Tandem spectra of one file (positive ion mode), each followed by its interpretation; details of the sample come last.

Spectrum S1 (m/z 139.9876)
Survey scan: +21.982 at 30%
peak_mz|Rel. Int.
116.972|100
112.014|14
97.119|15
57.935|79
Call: Reads as inorganic or metal-containing ion. RT 7.1 min. Energy setting: 35.

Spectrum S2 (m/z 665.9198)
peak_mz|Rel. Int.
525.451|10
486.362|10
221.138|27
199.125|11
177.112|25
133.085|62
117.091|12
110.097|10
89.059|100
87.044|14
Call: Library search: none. No formula scored well. The spectrum may be mixed. RT 7.1 min. Energy setting: 35.

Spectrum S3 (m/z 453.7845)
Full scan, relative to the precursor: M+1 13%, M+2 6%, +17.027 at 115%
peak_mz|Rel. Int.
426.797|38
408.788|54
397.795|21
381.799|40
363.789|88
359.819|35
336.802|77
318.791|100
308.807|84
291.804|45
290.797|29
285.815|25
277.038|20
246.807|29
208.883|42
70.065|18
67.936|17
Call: Reads as inorganic or metal-containing ion. RT 7.1 min. Energy setting: 35.

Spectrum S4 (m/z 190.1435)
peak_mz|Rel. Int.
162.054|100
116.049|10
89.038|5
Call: Ion formula C9H20NO3+; adduct and structure open. This scan alone may not settle the call. Much of the strong signal is not assigned to this ion. The spectrum may be mixed. RT 7.1 min. Energy setting: 35.

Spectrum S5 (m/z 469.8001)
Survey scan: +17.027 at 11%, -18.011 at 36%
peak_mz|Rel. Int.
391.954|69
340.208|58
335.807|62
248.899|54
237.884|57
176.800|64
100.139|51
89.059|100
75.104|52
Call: Reads as inorganic or metal-containing ion. This scan alone may not settle the call. RT 7.1 min. Energy setting: 35.

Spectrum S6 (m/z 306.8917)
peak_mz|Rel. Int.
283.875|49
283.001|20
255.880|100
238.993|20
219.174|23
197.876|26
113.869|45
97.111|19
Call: Reads as inorganic or metal-containing ion. RT 7.1 min. Energy setting: 35.

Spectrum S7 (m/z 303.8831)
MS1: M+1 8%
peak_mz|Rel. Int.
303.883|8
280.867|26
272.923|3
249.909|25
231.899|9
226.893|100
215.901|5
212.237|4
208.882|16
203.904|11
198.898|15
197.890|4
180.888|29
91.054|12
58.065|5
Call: Reads as inorganic or metal-containing ion. RT 7.2 min. Energy setting: 35.

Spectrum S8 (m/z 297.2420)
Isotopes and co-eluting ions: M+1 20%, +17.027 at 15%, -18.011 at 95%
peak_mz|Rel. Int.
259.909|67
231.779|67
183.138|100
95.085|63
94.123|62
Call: Ion formula C18H33O3+; adduct and structure open. Much of the strong signal is not assigned to this ion. RT 7.2 min. Energy setting: 35.

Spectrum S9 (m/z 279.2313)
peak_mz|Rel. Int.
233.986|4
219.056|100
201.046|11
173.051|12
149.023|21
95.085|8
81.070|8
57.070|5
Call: Ion formula C18H31O2+; adduct and structure open. This ion alone may not settle the call. The spectrum may be mixed. RT 7.2 min. Energy setting: 35.

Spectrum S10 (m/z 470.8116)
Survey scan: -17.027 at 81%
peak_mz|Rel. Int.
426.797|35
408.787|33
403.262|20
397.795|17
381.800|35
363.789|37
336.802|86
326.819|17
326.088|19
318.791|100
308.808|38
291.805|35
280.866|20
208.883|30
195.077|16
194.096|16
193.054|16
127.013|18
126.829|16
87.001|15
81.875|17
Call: Reads as inorganic or metal-containing ion. RT 7.2 min. Energy setting: 35.

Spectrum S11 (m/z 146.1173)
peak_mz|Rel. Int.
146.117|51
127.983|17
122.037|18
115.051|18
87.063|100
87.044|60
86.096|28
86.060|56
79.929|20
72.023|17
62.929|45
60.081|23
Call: Ion formula C7H16NO2+; adduct and structure open. RT 7.2 min. Energy setting: 35.

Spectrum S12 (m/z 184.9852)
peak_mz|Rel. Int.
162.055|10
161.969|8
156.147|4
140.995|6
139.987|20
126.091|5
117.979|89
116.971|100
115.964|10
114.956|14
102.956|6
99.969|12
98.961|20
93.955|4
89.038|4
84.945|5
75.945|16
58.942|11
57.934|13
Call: Reads as inorganic or metal-containing ion. RT 7.2 min. Energy setting: 35.

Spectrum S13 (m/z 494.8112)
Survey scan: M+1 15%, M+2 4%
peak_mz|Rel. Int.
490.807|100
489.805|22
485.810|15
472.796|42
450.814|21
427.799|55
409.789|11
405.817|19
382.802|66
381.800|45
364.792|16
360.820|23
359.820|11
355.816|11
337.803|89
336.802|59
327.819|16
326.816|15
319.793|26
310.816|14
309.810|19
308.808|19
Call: Reads as inorganic or metal-containing ion. RT 7.2 min. Energy setting: 35.

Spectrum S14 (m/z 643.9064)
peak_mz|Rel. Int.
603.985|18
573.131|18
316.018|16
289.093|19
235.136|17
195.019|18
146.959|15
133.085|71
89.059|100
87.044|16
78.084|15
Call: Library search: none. No formula scored well. The spectrum may be mixed. RT 7.2 min. Energy setting: 35.

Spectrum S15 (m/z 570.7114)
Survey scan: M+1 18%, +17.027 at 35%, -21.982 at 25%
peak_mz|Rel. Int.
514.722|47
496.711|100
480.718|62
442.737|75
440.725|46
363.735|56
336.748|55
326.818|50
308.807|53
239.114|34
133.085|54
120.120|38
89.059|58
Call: Reads as inorganic or metal-containing ion. RT 7.2 min. Energy setting: 35.

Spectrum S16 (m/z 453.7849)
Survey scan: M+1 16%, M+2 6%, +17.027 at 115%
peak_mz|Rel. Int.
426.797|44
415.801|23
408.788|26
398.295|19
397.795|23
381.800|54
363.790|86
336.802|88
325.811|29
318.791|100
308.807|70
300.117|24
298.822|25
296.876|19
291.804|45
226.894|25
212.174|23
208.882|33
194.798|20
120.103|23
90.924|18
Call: Reads as inorganic or metal-containing ion. RT 7.2 min. Energy setting: 35.

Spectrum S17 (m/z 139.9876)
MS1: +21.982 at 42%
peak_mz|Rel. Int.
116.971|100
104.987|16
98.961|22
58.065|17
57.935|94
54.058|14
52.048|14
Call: Reads as inorganic or metal-containing ion. RT 7.2 min. Energy setting: 35.

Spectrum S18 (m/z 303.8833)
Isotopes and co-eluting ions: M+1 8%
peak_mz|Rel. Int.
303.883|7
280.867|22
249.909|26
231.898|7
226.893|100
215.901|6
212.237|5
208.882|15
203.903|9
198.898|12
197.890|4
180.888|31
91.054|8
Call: Reads as inorganic or metal-containing ion. RT 7.2 min. Energy setting: 35.

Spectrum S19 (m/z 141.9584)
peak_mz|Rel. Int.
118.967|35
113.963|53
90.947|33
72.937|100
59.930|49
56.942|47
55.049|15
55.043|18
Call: Reads as inorganic or metal-containing ion. RT 7.2 min. Energy setting: 35.

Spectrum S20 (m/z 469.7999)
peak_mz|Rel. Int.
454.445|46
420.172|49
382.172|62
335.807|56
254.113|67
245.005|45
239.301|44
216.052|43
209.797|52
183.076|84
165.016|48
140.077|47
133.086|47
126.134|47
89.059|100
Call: Reads as inorganic or metal-containing ion. This scan alone may not settle the call. The spectrum may be mixed. RT 7.2 min. Energy setting: 35.

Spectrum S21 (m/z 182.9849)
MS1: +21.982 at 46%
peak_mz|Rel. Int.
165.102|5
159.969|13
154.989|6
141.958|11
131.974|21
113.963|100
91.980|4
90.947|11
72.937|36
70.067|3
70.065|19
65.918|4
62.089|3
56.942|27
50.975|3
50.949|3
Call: Reads as inorganic or metal-containing ion. RT 7.2 min. Energy setting: 35.

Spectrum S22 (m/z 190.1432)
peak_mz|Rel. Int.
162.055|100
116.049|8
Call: Ion formula C9H20NO3+; adduct and structure open. This scan alone may not settle the call. Much of the strong signal is not assigned to this ion. The spectrum may be mixed. RT 7.2 min. Energy setting: 35.

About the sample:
Source: Homo sapiens
Mass spectrometer: Obitrap ID-X Tribrid
Run details: method: HILIC, positive ESI, metabolomics; decomposition stage: Skeletonised; material: tibial bone; time: 872 days post-mortem; clinical group: deceased body donor
Data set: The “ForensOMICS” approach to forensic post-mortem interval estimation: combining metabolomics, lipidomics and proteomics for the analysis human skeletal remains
